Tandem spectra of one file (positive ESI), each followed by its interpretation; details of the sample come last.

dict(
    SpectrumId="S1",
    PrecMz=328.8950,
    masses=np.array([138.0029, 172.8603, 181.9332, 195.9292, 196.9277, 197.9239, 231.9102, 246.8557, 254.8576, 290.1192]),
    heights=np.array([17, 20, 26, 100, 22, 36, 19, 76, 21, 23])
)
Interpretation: Reads as inorganic or metal-containing ion. Retention time: 3.4 min.

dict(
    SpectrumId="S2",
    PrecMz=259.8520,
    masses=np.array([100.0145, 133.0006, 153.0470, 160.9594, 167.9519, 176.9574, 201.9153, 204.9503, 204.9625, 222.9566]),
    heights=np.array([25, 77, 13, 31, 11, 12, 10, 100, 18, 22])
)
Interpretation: Reads as inorganic or metal-containing ion. Retention time: 3.3 min.

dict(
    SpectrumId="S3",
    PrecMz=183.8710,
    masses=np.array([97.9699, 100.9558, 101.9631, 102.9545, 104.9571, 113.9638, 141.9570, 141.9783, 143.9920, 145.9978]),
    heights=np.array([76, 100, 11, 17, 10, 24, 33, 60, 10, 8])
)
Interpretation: Reads as inorganic or metal-containing ion. Retention time: 3.3 min.

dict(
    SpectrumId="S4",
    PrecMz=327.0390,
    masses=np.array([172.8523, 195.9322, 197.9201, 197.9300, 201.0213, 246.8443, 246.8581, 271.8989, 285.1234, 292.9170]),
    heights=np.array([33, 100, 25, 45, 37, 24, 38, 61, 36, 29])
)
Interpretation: Reads as inorganic or metal-containing ion. Retention time: 3.3 min.

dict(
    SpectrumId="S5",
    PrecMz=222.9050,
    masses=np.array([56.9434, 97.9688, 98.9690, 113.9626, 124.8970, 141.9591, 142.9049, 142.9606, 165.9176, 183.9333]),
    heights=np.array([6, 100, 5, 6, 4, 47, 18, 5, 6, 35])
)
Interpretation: Reads as inorganic or metal-containing ion. Retention time: 3.3 min.

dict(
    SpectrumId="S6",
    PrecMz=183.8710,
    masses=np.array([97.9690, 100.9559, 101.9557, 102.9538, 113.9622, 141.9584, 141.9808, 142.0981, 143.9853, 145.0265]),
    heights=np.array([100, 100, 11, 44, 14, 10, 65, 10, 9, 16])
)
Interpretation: Reads as inorganic or metal-containing ion. This scan alone may not settle the call. Retention time: 3.4 min.

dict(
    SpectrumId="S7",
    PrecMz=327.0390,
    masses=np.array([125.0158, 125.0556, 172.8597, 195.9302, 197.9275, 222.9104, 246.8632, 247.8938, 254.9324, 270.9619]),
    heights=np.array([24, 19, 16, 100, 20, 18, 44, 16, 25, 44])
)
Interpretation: Reads as inorganic or metal-containing ion. Retention time: 3.3 min.

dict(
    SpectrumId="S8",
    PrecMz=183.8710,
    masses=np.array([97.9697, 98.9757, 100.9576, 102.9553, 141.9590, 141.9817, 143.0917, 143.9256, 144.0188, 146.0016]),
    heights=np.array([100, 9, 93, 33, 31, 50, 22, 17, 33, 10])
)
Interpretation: Reads as inorganic or metal-containing ion. Retention time: 3.3 min.

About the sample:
Species named by the depositors: Lecanicillium psalliotae
Instrument: Xevo TQ MS
Strain: H35
Project: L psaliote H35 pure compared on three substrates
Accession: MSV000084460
